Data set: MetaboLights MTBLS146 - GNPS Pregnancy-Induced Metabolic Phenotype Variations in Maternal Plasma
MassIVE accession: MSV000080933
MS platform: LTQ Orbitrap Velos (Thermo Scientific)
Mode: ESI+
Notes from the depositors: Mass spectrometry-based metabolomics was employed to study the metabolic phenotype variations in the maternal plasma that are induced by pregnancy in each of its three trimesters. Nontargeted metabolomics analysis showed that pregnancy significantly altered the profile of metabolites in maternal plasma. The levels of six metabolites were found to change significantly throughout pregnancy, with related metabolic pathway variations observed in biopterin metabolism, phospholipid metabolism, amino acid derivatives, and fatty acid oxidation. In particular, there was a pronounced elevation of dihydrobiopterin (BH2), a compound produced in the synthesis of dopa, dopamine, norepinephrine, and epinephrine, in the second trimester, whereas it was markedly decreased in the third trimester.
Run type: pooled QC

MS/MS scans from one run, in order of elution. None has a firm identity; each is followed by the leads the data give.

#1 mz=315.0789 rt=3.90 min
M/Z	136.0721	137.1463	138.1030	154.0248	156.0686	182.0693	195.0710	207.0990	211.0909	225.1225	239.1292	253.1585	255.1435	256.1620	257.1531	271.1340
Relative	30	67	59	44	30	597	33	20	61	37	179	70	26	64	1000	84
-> The ion is C10H16N2NaO8+. This scan alone may not settle the call. Much of the strong signal is not assigned to this ion.

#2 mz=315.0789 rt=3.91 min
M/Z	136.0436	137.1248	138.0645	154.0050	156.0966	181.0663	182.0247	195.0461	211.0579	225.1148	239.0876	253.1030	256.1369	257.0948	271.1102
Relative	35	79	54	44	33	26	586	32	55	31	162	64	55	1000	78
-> Best ion formula, uncertain: C10H16N2NaO8+. This scan alone may not settle the call. Much of the strong signal is not assigned to this ion.

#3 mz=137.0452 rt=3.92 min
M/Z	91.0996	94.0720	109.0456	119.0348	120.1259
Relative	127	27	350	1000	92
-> Ion C5H5N4O+, likely [M+H]+ of C5H4N4O; structure open.
Possible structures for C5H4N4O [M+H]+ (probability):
  Allopurinol, Oc1ncnc2n[nH]cc12 (0.21)
  9-hydroxypurine, On1cnc2cncnc21 (0.05)
  Hypoxanthine, Oc1ncnc2nc[nH]c12 (0.04)
  2-Hydroxypurine, O=c1ncc2[nH]cnc2[nH]1 (0.04)
  other (0.66)
Annotated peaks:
  119.0348 C5H3N4+ (H2O lost)

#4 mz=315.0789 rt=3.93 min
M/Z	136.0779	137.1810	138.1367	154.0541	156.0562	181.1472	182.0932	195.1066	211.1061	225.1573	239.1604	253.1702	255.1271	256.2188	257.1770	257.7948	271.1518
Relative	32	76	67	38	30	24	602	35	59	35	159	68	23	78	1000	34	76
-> Best ion formula, uncertain: C10H16N2NaO8+. This scan alone may not settle the call. Much of the strong signal is not assigned to this ion.

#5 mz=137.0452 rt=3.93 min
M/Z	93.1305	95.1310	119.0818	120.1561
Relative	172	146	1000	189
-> Best ion formula, uncertain: C4H9O5+. This scan alone may not settle the call. Much of the strong signal is not assigned to this ion.

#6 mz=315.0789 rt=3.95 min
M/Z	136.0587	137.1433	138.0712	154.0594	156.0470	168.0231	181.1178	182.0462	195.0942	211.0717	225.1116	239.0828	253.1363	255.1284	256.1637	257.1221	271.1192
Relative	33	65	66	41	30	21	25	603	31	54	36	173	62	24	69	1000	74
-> The ion is C10H16N2NaO8+. This scan alone may not settle the call. Much of the strong signal is not assigned to this ion.

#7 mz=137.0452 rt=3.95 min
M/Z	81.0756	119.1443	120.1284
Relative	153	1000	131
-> The ion is C5H5N4O+. This scan alone may not settle the call. Much of the strong signal is not assigned to this ion.

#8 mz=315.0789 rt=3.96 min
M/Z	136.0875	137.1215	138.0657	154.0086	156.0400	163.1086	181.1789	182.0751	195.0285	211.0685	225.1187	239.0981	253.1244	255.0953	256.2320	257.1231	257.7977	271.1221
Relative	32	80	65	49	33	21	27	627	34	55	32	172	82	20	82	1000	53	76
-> Best ion formula, uncertain: C10H16N2NaO8+. This scan alone may not settle the call. Much of the strong signal is not assigned to this ion.

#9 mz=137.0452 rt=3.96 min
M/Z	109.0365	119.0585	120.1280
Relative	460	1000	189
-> The ion is C5H5N4O+. This scan alone may not settle the call. Much of the strong signal is not assigned to this ion.

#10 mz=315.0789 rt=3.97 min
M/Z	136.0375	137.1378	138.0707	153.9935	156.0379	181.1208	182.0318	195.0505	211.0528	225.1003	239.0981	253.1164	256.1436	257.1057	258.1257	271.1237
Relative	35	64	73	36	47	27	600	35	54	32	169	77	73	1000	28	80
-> Best ion formula, uncertain: C10H16N2NaO8+. This scan alone may not settle the call. Much of the strong signal is not assigned to this ion.

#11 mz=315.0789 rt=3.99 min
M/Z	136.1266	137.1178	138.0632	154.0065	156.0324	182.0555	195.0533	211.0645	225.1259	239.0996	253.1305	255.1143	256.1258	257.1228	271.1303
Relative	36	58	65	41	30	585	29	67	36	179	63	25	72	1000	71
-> The ion is C10H16N2NaO8+. This scan alone may not settle the call. Much of the strong signal is not assigned to this ion.

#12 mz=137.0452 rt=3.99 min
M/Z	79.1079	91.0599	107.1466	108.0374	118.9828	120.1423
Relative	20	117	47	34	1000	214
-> Best ion formula, uncertain: C4H9O5+. This scan alone may not settle the call. Much of the strong signal is not assigned to this ion.

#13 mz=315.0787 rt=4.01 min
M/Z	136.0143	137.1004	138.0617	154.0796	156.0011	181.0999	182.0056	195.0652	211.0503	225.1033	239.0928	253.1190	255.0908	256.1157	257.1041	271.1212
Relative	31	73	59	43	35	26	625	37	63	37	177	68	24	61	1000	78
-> Best ion formula, uncertain: C10H16N2NaO8+. This scan alone may not settle the call. Much of the strong signal is not assigned to this ion.

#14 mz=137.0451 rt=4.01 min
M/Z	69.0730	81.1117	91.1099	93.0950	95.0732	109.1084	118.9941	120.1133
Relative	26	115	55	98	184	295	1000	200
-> Best ion formula, uncertain: C4H9O5+. This scan alone may not settle the call. Much of the strong signal is not assigned to this ion.

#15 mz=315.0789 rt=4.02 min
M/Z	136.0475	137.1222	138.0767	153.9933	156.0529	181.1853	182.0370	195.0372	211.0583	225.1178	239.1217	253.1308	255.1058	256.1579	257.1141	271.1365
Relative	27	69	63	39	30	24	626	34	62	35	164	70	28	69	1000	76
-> Best ion formula, uncertain: C10H16N2NaO8+. This scan alone may not settle the call. Much of the strong signal is not assigned to this ion.

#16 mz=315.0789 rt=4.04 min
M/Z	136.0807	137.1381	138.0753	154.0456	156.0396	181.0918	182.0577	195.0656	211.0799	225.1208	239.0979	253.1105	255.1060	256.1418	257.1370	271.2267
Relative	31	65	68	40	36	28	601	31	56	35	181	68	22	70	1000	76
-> Best ion formula, uncertain: C10H16N2NaO8+. This scan alone may not settle the call. Much of the strong signal is not assigned to this ion.
